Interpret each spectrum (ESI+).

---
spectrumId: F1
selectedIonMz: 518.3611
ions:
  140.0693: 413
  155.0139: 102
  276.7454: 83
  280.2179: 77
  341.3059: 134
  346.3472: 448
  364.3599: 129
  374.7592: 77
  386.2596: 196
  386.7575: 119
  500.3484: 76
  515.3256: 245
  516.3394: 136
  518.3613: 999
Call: Ion formula probably C27H53NO6P+. The call may need more than this one scan. Elutes at 9.1 min.

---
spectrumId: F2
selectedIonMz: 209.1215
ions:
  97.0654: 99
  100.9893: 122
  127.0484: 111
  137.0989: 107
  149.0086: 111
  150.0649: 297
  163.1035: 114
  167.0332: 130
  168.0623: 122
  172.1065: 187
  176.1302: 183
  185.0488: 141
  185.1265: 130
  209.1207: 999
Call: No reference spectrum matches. No confident formula. Elutes at 9.1 min.

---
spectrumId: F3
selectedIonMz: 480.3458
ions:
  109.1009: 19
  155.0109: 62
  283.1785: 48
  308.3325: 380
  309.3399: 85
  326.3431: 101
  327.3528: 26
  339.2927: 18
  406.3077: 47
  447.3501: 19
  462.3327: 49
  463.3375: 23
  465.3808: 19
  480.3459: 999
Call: Ion C24H51NO6P+, likely [M+H]+ of C24H50NO6P; structure open. Class: Glycerophospholipids. Estimated probability 0.94. Elutes at 9.2 min.
Possible structures (probability): CCCCCCCCCCCCCCC=CC(C[N+](C)(C)C)OP(=O)(O)OCC(O)CO as [M+H]+ 0.05 | CCCCCCCCC=CCCCCCCCCCNCCOP(=O)(O)OCC(O)CO as [M+H]+ (in silico) 0.05 | other 0.90
Peaks: 480.3459 = C24H51NO6P+ precursor | 462.3327 = C24H49NO5P+ | 406.3077 = C21H45NO4P+ | 339.2927 = C21H39O3+ | 326.3431 = C21H44NO+ | 308.3325 = C21H42N+ | 155.0109 = C3H8O5P+ | 109.1009 = C8H13+

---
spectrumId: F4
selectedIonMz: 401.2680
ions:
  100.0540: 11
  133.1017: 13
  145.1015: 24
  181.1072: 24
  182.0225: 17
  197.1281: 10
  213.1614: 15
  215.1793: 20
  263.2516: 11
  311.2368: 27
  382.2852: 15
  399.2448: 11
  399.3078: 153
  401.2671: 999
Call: Ion formula probably C23H38NaO4+. A better scan would help confirm this. Elutes at 9.2 min.

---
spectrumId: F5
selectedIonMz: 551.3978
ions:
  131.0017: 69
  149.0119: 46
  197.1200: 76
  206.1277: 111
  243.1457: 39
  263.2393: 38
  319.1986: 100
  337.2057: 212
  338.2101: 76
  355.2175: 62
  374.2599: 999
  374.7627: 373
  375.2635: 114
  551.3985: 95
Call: Ion formula probably C31H56N2O4P+. This ion alone may not settle the call. Estimated probability 0.83. Elutes at 9.2 min.
Peaks: 551.3985 = C31H56N2O4P+ precursor | 355.2175 = C18H32N2O3P+ | 149.0119 = C3H6N2O3P+

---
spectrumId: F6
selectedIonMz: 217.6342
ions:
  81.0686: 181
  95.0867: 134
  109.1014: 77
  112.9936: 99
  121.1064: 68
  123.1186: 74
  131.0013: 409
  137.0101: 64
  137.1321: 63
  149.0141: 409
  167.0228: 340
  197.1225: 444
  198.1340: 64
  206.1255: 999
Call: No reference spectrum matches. No confident formula. Elutes at 9.2 min.

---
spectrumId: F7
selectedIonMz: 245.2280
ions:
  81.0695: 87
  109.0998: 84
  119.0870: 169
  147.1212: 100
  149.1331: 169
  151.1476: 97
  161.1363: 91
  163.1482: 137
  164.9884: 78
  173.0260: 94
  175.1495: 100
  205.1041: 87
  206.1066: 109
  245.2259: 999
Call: The ion is C18H29+. A better scan would help confirm this. Elutes at 9.3 min.

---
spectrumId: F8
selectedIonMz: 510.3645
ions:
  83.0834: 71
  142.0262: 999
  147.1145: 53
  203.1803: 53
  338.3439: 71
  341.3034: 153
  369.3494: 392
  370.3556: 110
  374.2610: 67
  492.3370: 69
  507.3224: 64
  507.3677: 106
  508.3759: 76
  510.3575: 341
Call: Ion formula probably C29H52NO4S+. A better scan would help confirm this. Estimated probability 0.78. Elutes at 9.3 min.
Peaks: 510.3575 = C29H52NO4S+ precursor | 369.3494 = C27H45+ | 341.3034 = C21H41O3+ | 338.3439 = C22H44NO+ | 203.1803 = C15H23+

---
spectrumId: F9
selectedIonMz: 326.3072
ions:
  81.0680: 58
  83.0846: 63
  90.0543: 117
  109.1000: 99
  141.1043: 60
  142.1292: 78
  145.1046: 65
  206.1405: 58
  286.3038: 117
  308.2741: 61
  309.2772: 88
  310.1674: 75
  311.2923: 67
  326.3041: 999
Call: Ion formula probably C20H40NO2+. Elutes at 9.3 min.

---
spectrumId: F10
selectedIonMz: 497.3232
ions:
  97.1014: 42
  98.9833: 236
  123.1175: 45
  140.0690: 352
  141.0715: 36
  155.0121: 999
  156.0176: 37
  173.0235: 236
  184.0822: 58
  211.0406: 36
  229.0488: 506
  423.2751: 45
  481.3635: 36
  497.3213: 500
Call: Likely the lipid LPG O-18:1 (C24H49O8P, [M+H]+). Estimated probability 0.85. Elutes at 9.3 min.
Peaks: 497.3213 = C24H50O8P+ precursor | 123.1175 = C9H15+ | 98.9833 = H4O4P+ | 97.1014 = C7H13+

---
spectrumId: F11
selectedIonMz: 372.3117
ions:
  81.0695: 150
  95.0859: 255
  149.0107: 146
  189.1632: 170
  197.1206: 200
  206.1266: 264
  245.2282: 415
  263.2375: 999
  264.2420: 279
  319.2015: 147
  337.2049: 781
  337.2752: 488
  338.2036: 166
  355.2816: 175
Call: Ion C21H42NO4+, likely [M+NH4]+ of C21H38O4; structure open. Estimated probability 0.96. Elutes at 9.4 min.
Peaks: 337.2752 = C21H37O3+ | 263.2375 = C18H31O+ | 245.2282 = C18H29+ | 189.1632 = C14H21+ | 95.0859 = C7H11+ | 81.0695 = C6H9+

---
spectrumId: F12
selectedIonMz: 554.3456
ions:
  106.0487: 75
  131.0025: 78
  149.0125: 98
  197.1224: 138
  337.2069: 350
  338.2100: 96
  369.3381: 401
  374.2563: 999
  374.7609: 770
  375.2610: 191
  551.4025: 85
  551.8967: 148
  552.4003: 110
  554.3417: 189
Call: Ion C26H53NO9P+, likely [M+H]+ of C26H52NO9P; structure open. Elutes at 9.4 min.

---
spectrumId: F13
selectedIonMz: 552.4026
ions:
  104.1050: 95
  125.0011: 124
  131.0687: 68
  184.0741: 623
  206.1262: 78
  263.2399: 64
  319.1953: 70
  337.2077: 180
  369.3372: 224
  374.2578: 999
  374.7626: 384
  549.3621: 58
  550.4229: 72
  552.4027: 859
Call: The ion is C28H59NO7P+. Elutes at 9.4 min.

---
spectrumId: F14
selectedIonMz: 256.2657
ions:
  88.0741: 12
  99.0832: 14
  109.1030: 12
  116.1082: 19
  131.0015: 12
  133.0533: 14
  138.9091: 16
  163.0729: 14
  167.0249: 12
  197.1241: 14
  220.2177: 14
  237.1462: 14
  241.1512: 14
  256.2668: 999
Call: Ion formula probably C16H34NO+. A better scan would help confirm this. Elutes at 9.4 min.

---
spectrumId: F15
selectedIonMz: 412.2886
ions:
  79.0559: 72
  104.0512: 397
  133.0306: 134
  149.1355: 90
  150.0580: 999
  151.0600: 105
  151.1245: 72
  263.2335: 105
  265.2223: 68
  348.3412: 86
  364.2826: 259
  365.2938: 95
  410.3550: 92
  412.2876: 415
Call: Likely the lipid FA 18:2 amide of methionine (C23H41NO3S, [M+H]+). Estimated probability 0.75. Elutes at 9.4 min.
Peaks: 412.2876 = C23H42NO3S+ precursor | 364.2826 = C22H38NO3+ | 150.0580 = C5H12NO2S+ | 133.0306 = C8H5O2+ | 104.0512 = C7H6N+ | 79.0559 = C6H7+

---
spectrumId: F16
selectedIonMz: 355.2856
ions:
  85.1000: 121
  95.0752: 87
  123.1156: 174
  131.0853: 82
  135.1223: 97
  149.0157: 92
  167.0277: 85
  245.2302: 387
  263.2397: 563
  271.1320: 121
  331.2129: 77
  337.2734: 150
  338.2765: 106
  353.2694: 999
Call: Ion formula probably C21H39O4+. Elutes at 9.5 min.

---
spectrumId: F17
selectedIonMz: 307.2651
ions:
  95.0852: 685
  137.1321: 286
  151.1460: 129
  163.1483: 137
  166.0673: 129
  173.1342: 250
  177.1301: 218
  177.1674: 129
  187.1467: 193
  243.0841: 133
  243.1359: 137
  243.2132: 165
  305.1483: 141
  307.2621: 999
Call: A weak lead: FA 18:3 ethyl ester, C20H34O2, [M+H]+. Elutes at 9.5 min.

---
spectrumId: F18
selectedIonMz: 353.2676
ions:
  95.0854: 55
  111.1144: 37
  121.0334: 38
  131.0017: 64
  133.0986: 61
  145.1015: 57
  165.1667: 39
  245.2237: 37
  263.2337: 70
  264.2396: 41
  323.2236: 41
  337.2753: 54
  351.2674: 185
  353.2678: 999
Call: Ion formula probably C21H37O4+. A better scan would help confirm this. Elutes at 9.5 min.

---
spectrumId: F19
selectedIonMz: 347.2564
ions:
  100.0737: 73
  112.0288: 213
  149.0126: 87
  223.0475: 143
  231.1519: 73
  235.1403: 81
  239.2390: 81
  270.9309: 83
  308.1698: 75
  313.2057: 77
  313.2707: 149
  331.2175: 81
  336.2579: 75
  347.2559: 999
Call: Ion formula probably C22H35O3+. A better scan would help confirm this. Elutes at 9.5 min.

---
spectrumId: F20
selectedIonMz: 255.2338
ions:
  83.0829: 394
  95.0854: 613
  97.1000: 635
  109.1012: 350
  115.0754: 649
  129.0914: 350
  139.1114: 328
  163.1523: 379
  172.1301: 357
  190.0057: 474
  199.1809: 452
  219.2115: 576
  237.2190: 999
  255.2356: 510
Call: Ion formula probably C16H31O2+. Much of the strong signal is not assigned to this ion. Elutes at 9.5 min.

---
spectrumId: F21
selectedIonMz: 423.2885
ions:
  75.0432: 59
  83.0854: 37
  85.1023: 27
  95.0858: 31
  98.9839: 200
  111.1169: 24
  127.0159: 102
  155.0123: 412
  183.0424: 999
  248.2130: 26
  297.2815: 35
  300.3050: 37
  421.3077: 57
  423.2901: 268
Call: Ion formula probably C21H44O6P+. A better scan would help confirm this. Estimated probability 0.77. Elutes at 9.5 min.
Peaks: 423.2901 = C21H44O6P+ precursor | 183.0424 = C5H12O5P+ | 127.0159 = C2H8O4P+ | 98.9839 = H4O4P+ | 75.0432 = C3H7O2+

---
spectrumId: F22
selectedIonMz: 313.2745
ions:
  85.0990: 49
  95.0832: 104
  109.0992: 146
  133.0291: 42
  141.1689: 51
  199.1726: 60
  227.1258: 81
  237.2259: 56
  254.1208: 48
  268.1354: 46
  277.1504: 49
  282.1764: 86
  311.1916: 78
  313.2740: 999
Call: Ion formula probably C19H37O3+. A better scan would help confirm this. Elutes at 9.5 min.

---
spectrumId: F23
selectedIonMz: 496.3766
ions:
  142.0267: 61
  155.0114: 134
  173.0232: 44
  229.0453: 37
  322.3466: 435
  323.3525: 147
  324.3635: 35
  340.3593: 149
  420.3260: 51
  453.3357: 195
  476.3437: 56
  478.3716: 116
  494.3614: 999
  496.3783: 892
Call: The ion is C25H55NO6P+. Elutes at 9.6 min.

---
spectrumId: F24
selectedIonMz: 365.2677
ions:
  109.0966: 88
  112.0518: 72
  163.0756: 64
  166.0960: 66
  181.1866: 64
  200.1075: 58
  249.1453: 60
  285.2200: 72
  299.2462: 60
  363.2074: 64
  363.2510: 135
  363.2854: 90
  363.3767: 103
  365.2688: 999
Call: Ion formula probably C20H38NaO4+. This ion alone may not settle the call. Elutes at 9.6 min.

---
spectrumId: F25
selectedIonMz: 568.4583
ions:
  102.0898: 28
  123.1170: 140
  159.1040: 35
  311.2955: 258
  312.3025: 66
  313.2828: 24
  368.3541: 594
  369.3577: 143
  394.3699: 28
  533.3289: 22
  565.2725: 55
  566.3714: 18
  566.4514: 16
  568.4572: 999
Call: Ion C33H62NO6+, likely [M+H]+ of C33H61NO6; structure open. Estimated probability 0.86. Elutes at 9.6 min.
Possible structures for C33H61NO6 [M+H]+ (probability): CCCCCCCCCCCCCCCCCC(=O)OCCN1C(C)(C)CC(OC(=O)CCC(=O)O)CC1(C)C (in silico) 0.22 | other 0.78
Peaks: 394.3699 = C25H48NO2+ | 368.3541 = C23H46NO2+ | 311.2955 = C20H39O2+ | 123.1170 = C9H15+

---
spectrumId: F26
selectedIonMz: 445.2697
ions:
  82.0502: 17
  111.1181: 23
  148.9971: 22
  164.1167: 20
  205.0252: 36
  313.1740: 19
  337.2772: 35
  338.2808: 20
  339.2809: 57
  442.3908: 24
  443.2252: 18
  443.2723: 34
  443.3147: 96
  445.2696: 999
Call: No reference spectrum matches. No confident formula. By mass alone: 111.1181 C8H15+. Elutes at 9.6 min.

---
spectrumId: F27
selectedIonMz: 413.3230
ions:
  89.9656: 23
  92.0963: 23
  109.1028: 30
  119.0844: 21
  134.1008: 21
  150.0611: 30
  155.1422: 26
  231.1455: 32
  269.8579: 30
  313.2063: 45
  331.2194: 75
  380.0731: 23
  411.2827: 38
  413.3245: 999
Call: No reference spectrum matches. No confident formula. By mass alone: 109.1028 C8H13+. Elutes at 9.6 min.

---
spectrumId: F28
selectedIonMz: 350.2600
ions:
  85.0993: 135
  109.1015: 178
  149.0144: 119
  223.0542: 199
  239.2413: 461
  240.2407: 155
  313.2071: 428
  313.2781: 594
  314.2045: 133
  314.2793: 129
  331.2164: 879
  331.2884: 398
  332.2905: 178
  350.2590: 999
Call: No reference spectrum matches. No confident formula. Elutes at 9.7 min.

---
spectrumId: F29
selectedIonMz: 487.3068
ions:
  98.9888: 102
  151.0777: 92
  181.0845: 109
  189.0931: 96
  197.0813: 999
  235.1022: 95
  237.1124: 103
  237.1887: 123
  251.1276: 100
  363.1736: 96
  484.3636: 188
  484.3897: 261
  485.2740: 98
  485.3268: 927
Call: Ion formula probably C29H43O6+. Elutes at 9.7 min.

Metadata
Organism or sample type: Mus musculus
Acquired on: maXis
Preparation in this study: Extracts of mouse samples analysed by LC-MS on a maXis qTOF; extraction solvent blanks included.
Model: MUP-uPA
Project: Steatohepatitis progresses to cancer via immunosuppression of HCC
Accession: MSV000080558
